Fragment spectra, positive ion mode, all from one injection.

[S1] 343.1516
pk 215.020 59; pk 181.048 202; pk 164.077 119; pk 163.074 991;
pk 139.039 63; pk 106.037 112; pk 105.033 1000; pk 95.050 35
Composition C20H23O5+; not identified further. A better scan would help confirm this. Some main peaks are unassigned, so the spectrum may be mixed. RT = 104 s

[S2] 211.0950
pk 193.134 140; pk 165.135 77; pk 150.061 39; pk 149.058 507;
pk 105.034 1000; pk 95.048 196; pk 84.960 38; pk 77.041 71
[M+H]+ of C11H14O4; best candidate, uncertain: 2-(2-Hydroxyethoxy)ethyl benzoate, O=C(OCCOCCO)c1ccccc1. Likely class: Benzene and substituted derivatives. A better scan would help confirm this. RT = 105 s.
Candidates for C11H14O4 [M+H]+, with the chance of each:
2-(2-Hydroxyethoxy)ethyl benzoate, O=C(OCCOCCO)c1ccccc1: 0.70
not listed: 0.30
Peak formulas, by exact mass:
95.048: C6H7O+ (C5H8O3 lost)
105.034: C7H5O+ (C4H10O3 lost)

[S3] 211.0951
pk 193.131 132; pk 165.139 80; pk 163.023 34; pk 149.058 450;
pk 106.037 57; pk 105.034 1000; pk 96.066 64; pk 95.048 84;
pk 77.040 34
Likely 2-(2-Hydroxyethoxy)ethyl benzoate, O=C(OCCOCCO)c1ccccc1 (C11H14O4, [M+H]+). Likely class: Benzene and substituted derivatives. A better scan would help confirm this. RT = 107 s.
Candidates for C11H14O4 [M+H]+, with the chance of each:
2-(2-Hydroxyethoxy)ethyl benzoate, O=C(OCCOCCO)c1ccccc1: 0.71
not listed: 0.29
Peak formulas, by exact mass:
95.048: C6H7O+ (C5H8O3 lost)
105.034: C7H5O+ benzoyl

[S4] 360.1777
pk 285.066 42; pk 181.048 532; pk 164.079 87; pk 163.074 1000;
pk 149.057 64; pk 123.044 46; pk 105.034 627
[M+NH4]+ of C20H22O5; best candidate, uncertain: Di(propylene glycol) dibenzoate, CC(COCC(C)OC(=O)c1ccccc1)OC(=O)c1ccccc1. Likely class: Benzene and substituted derivatives. RT = 108 s.
Candidates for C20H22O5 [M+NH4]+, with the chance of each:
Di(propylene glycol) dibenzoate, CC(COCC(C)OC(=O)c1ccccc1)OC(=O)c1ccccc1: 0.61
2-(2-benzoyloxypropoxy)propyl benzoate, CC(COC(=O)c1ccccc1)OCC(C)OC(=O)c1ccccc1: 0.14
2-(1-benzoyloxypropan-2-yloxy)propyl benzoate, CC(COC(=O)c1ccccc1)OC(C)COC(=O)c1ccccc1: 0.06
3-(3-benzoyloxypropoxy)propyl benzoate, O=C(OCCCOCCCOC(=O)c1ccccc1)c1ccccc1: 0.04
not listed: 0.15
Peak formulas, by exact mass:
105.034: C7H5O+
123.044: C7H7O2+
163.074: C10H11O2+ (C10H15NO3 lost)

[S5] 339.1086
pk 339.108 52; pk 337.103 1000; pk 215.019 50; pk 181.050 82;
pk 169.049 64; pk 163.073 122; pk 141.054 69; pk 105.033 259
[M+Na]+ of C18H18O5; best candidate, uncertain: Diethylene glycol dibenzoate, O=C(OCCOCCOC(=O)c1ccccc1)c1ccccc1. The selected precursor is its M+2 isotope peak. RT = 111 s

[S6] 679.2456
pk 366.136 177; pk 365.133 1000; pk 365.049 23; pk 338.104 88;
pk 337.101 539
Ranked ion formulas (unconfirmed): C29H43O18+ 0.38. RT = 112 s

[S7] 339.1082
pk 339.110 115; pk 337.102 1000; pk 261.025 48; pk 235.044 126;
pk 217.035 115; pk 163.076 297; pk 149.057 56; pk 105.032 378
Ion formula probably C18H18NaO5+. The selected precursor is its M+2 isotope peak. RT = 118 s

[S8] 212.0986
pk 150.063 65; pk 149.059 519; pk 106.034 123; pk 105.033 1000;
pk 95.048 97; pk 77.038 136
Likely 2-(2-Hydroxyethoxy)ethyl benzoate, O=C(OCCOCCO)c1ccccc1 (C11H14O4, [M+H]+). Likely class: Benzene and substituted derivatives. The selected precursor is its M+1 isotope peak. RT = 129 s

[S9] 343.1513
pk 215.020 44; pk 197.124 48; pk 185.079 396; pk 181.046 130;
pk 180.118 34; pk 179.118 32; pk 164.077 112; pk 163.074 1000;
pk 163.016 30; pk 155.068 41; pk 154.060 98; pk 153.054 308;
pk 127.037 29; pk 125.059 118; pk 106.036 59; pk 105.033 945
Composition C20H23O5+; not identified further. A better scan would help confirm this. RT = 137 s

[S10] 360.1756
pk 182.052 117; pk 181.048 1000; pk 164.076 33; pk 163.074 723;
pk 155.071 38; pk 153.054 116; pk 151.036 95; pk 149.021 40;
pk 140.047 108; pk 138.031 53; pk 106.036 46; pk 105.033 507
Composition C20H26NO5+; not identified further. RT = 138 s.
Peak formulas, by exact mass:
105.033: C7H5O+
153.054: C8H9O3+
163.074: C10H11O2+ (C10H15NO3 lost)

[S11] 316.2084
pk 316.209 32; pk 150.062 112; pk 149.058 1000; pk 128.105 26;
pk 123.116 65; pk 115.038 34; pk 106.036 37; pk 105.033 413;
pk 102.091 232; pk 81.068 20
Ion formula probably C16H30NO5+. A better scan would help confirm this. RT = 139 s

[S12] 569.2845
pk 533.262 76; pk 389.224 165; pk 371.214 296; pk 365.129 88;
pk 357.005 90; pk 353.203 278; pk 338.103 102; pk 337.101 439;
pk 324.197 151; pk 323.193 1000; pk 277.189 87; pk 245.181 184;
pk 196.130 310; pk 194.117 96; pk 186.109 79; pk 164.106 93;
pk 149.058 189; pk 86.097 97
Losses from the precursor: C6H12O6 to 389.224, C12H20O10 to 245.181. Fragments with one fitting formula: 86.097 C5H12N+. RT = 146 s

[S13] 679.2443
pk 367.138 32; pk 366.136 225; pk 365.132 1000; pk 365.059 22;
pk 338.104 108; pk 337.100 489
Ranked ion formulas (unconfirmed): C29H43O18+ 0.42. RT = 146 s

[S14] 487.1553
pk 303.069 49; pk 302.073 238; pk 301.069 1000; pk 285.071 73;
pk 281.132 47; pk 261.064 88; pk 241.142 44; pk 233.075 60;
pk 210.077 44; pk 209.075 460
Ranked ion formulas (unconfirmed): C20H27N2O12+ 0.20. RT = 161 s

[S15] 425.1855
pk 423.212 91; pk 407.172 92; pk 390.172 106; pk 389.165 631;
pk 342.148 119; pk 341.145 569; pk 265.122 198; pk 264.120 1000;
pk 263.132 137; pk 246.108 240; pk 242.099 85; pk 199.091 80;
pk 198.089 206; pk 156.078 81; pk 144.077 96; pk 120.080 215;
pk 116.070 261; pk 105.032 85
Ranked ion formulas (unconfirmed): C19H29N4O5S+ 0.13. Losses from the precursor: 2 H2O to 389.165, C6H10O5 to 263.132. Fragments with one fitting formula: 116.070 C5H10NO2+. RT = 164 s

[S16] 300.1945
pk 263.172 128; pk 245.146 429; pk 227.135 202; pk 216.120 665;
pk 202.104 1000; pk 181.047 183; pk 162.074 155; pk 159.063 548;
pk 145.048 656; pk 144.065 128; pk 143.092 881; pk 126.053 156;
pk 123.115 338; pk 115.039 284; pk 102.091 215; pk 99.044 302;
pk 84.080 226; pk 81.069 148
Fragments with one fitting formula: 84.080 C5H10N+. RT = 173 s

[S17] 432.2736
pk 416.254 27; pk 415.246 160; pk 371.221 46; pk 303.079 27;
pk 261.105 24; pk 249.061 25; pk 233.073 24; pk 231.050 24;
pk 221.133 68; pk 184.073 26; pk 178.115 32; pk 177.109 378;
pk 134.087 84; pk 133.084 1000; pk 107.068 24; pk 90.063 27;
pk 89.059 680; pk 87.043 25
Losses from the precursor: NH3 to 415.246. Fragments with one fitting formula: 89.059 C4H9O2+. RT = 179 s

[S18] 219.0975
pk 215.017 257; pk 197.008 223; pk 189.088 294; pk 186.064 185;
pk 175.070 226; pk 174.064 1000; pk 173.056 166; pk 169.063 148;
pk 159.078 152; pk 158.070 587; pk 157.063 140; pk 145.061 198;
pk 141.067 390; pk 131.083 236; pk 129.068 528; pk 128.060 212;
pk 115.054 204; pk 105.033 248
Losses from the precursor: CH2O to 189.088, C2H6O to 173.056, C2H4O2 to 159.078. RT = 192 s

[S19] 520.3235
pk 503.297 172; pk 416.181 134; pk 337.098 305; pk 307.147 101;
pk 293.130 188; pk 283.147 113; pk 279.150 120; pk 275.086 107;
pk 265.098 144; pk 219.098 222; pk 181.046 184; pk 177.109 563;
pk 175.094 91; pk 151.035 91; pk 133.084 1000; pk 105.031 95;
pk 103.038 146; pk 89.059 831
Losses from the precursor: NH3 to 503.297. Fragments with one fitting formula: 103.038 C4H7O3+, 89.059 C4H9O2+. RT = 195 s

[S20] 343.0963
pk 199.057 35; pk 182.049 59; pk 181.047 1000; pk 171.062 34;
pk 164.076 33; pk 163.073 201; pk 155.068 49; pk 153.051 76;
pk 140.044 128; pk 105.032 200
Ranked ion formulas (unconfirmed): C15H15N6O2S+ 0.09. Fragments with one fitting formula: 140.044 C5H6N3O2+. RT = 196 s

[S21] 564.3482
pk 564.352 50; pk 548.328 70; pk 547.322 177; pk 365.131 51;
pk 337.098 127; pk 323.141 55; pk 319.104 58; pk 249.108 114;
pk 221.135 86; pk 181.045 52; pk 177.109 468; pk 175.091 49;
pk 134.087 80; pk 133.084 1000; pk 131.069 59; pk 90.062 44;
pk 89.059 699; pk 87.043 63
Losses from the precursor: NH3 to 547.322. Fragments with one fitting formula: 89.059 C4H9O2+, 87.043 C4H7O2+. RT = 199 s

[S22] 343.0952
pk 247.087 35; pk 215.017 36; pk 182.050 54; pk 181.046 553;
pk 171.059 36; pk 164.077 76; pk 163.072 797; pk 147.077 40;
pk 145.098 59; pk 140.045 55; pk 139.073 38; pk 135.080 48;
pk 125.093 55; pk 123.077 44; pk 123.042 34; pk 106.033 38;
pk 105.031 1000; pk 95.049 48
Ranked ion formulas (unconfirmed): C14H19N2O6S+ 0.30. RT = 229 s

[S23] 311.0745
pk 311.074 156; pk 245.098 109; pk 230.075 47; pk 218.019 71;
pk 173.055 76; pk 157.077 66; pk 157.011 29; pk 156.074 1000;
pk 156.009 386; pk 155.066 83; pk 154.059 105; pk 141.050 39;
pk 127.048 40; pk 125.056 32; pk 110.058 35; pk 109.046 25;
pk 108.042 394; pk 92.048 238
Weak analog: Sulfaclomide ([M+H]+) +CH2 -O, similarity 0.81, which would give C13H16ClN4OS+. Ranked ion formulas (unconfirmed): C10H11N6O6+ 0.12. Fragments with one fitting formula: 173.055 C6H9N2O4+. RT = 234 s

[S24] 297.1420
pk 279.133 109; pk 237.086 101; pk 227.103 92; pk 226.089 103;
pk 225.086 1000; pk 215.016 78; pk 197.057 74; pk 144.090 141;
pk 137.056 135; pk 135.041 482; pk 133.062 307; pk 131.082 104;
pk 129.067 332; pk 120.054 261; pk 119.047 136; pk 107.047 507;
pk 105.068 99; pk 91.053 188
Ranked ion formulas (unconfirmed): C14H21N2O5+ 0.18. Losses from the precursor: H2O to 279.133. RT = 247 s

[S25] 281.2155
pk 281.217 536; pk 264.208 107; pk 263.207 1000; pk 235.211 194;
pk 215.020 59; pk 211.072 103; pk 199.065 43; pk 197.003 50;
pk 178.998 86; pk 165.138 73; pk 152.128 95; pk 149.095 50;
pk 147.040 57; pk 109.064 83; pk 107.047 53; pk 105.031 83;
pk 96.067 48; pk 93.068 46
Losses from the precursor: H2O to 263.207, CH2O2 to 235.211. RT = 250 s

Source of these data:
Organism: Homo sapiens
Instrument: maXis
Preparation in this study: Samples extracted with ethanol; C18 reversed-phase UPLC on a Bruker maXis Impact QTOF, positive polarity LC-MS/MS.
Material: feces
Method: C18 RP-UPLC maXis Impact positive mode
Clinical group: healthy late preterm infant
MassIVE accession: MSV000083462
